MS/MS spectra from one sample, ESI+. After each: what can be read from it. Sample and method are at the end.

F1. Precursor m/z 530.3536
103.0757   100% (C5H11O2+); 87.0446   45% (C4H7O2+); 147.1015   36% (C7H15O3+); 129.0911   31% (C7H13O2+); 89.0602   25% (C4H9O2+); 85.0653   21% (C5H9O+); 530.3535   18% (C24H52NO11+ (precursor)); 133.0859   17% (C6H13O3+); 173.1171   14% (C9H17O3+); 117.0912   10% (C6H13O2+); 104.0790   6%; 177.1121   4% (C8H17O4+); 148.1048   3%
ID: Tentatively C=CCOCCOCCOCCOCCOCCOCCOCCOCCOCCOCCOC (C24H48O11, [M+NH4]+). Likely class: Organooxygen compounds. Retention 3.5 min.
Chance of each structure for C24H48O11 [M+NH4]+: C=CCOCCOCCOCCOCCOCCOCCOCCOCCOCCOCCOC: 53% | C=COCCCOCCOCCOCCOCCOCCOCCOCCOCCOCCOC: 3% | other: 44%

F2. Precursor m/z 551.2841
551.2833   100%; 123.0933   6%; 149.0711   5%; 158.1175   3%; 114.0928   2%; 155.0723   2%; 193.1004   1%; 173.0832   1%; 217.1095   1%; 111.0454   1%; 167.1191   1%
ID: Composition C24H48KO11+; not identified further. This ion alone may not settle the call. Retention 3.5 min.

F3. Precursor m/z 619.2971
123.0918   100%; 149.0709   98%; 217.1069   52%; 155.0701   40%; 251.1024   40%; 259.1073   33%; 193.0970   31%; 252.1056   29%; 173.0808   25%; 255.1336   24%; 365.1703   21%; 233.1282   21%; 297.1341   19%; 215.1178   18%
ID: Fragments with one fitting formula: 123.0918 C7H11N2+. Retention 3.6 min.

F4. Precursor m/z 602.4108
602.4105   100% (C28H60NO12+ (precursor)); 103.0757   91% (C5H11O2+); 87.0446   43% (C4H7O2+); 89.0602   33% (C4H9O2+); 147.1015   33% (C7H15O3+); 129.0910   32% (C7H13O2+); 85.0653   20% (C5H9O+); 133.0860   18% (C6H13O3+); 173.1172   14% (C9H17O3+); 219.0762   13%; 217.1071   12% (C10H17O5+); 117.0913   11% (C6H13O2+); 155.0701   8%; 173.0810   6% (C8H13O4+)
ID: Ion formula probably C28H60NO12+. Retention 3.6 min.
Chance of each structure for C28H56O12 [M+NH4]+: C=CCOCCOCCOCCOCCOCCOCCOCCOCCOCCOCCOCCOC(C)C: 11% | other: 89%

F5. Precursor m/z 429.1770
149.0709   100% (C8H9N2O+); 219.0762   96% (C11H11N2O3+); 193.0971   62% (C10H13N2O2+); 107.0705   31% (C4H11O3+); 323.1134   24% (C17H15N4O3+); 89.0602   21%; 281.1129   17% (C13H17N2O5+); 220.0795   14%; 255.1335   11% (C12H19N2O4+); 429.1760   10% (C21H25N4O6+ (precursor)); 150.0745   9%; 194.1005   8%; 175.0501   7% (C9H7N2O2+); 103.0756   6% (C5H11O2+)
ID: Ion formula probably C21H25N4O6+. Retention 3.6 min.
Chance of each structure for C21H24N4O6 [M+H]+: Cc1ccc(NC(=O)Nc2ccc(C)c(NC(=O)OCCOCCO)c2)cc1N=C=O (in silico): 14% | other: 86%

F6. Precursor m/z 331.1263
331.1259   100% (C15H20N2NaO5+ (precursor)); 149.0709   16% (C8H9N2O+); 193.0971   10% (C10H13N2O2+); 227.1150   8% (C12H16N2NaO+); 138.0548   8% (C7H8NO2+); 155.0701   8%; 175.0864   5% (C10H11N2O+); 173.0807   4% (C8H13O4+); 111.0443   4% (C6H7O2+); 287.1363   4% (C14H20N2NaO3+ loss of CO2); 205.1018   3%; 123.0919   3% (C7H11N2+); 177.0685   3%; 217.1068   2% (C10H17O5+)
ID: Likely formula C15H20N2O5 ([M+Na]+, ion C15H20N2NaO5+). This ion alone may not settle the call. Retention 3.6 min.

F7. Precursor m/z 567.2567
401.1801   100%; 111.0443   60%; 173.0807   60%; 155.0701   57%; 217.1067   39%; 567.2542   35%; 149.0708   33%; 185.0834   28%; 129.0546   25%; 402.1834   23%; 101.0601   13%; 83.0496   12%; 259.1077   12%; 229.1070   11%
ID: Fragments with one fitting formula: 83.0496 C5H7O+. Tentative formulas, best first: C27H39N2O11+ (97% of fragment height). Retention 3.7 min.

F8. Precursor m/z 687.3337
155.0701   100%; 217.1068   58% (C10H17O5+); 149.0709   40% (C8H9N2O+); 193.0970   37% (C10H13N2O2+); 173.0807   36% (C8H13O4+); 433.2063   30%; 259.1074   30% (C14H15N2O3+); 365.1702   23% (C18H25N2O6+); 111.0443   20% (C6H7O2+); 261.1329   16% (C12H21O6+); 213.1020   15% (C13H13N2O+); 156.0735   9%; 434.2097   8%; 255.1335   8% (C12H19N2O4+)
ID: Ion formula probably C32H51N2O14+. Retention 3.7 min.

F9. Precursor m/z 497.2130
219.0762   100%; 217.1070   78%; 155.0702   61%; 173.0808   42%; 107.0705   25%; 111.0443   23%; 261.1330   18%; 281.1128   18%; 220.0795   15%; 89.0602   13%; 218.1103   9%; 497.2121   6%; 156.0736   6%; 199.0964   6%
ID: Likely magnesium adduct ion: MgC17H37N4O9S+. Retention 3.7 min.

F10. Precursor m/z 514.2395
219.0762   100% (C11H11N2O3+); 217.1069   80% (C10H17O5+); 155.0701   54%; 173.0808   38% (C8H13O4+); 281.1128   35% (C13H17N2O5+); 107.0705   26% (C4H11O3+); 497.2125   22% (C23H33N2O10+ loss of NH3); 261.1329   20% (C12H21O6+); 111.0443   19% (C6H7O2+); 268.0832   16% (C12H14NO6+); 89.0602   15% (C4H9O2+); 220.0794   13%; 218.1103   10%; 323.1695   10%
ID: Ion formula probably C23H36N3O10+. Retention 3.7 min.

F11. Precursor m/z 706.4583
103.0757   100% (C5H11O2+); 87.0445   55% (C4H7O2+); 147.1015   33% (C7H15O3+); 89.0602   32% (C4H9O2+); 129.0910   31% (C7H13O2+); 85.0653   25% (C5H9O+); 133.0859   19% (C6H13O3+); 706.4573   14% (C32H68NO15+ (precursor)); 117.0912   14% (C6H13O2+); 173.1172   13% (C9H17O3+); 177.1120   5% (C8H17O4+); 104.0790   5%
ID: Ion formula probably C32H68NO15+. Retention 3.7 min.
Chance of each structure for C32H64O15 [M+NH4]+: C=CCOCCOCCOCCOCCOCCOCCOCCOCCOCCOCCOCCOCCOCCOCCOC: 30% | COCCOCCOCCOCCOCCOCCOCCOCCOCCOCCOCCOCCOCCOC1CCCCO1 (in silico): 3% | C=C(C)OCCOCCOCCOCCOCCOCCOCCOCCOCCOCCOCCOCCOCCOCCOC (in silico): 3% | other: 64%

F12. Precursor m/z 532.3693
103.0757   100% (C5H11O2+); 89.0602   67% (C4H9O2+); 158.1174   61% (C8H16NO2+); 155.0701   45%; 131.1067   43% (C7H15O2+); 114.0916   41%; 147.1014   35% (C7H15O3+); 173.0808   32% (C8H13O4+); 217.1069   26% (C10H17O5+); 87.0809   25% (C5H11O+); 111.0443   24% (C6H7O2+); 532.3689   19% (C24H54NO11+ (precursor)); 133.0859   16% (C6H13O3+); 175.1326   14% (C9H19O3+)
ID: Composition C24H54NO11+; not identified further. Likely class: Organooxygen compounds. This scan alone may not settle the call. Retention 3.7 min.

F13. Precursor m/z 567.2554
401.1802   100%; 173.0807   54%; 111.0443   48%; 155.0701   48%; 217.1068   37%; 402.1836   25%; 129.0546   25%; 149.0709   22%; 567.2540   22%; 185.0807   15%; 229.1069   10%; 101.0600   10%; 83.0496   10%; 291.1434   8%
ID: Fragments with one fitting formula: 83.0496 C5H7O+. Tentative formulas, best first: C27H39N2O11+ (95% of fragment height). Retention 3.8 min.

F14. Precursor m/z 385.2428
103.0756   100% (C5H11O2+); 89.0601   91% (C4H9O2+); 133.0858   47% (C6H13O3+); 147.1013   23% (C7H15O3+); 177.1120   7% (C8H17O4+); 123.0916   7%; 104.0790   6%; 149.0708   6%; 87.0446   5% (C4H7O2+); 155.0699   4%; 90.0634   4%; 134.0892   3%
ID: Tentatively COCCOCCOCCOCCOCCOCCOCCOCCO (C17H36O9, [M+H]+). Likely class: Organooxygen compounds. Retention 3.8 min.
Chance of each structure for C17H36O9 [M+H]+: COCCOCCOCCOCCOCCOCCOCCOCCO: 53% | other: 47%

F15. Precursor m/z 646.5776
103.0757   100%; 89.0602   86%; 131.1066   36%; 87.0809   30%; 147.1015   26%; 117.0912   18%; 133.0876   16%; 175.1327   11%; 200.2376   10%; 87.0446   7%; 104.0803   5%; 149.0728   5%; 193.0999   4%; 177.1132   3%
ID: Fragments with one fitting formula: 89.0602 C4H9O2+, 87.0809 C5H11O+, 87.0446 C4H7O2+. Often a marker: 89.0602 (polyethylene glycol unit); isomers are possible. Retention 3.8 min.

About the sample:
Species: Homo sapiens
Mass spectrometer: Q Exactive
Study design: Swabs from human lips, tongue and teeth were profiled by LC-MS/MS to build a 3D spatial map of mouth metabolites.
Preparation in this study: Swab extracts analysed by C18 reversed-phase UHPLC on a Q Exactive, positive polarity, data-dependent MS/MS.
Material: mouth swab
Method: C18 RP-UHPLC, Q Exactive, positive mode
Project: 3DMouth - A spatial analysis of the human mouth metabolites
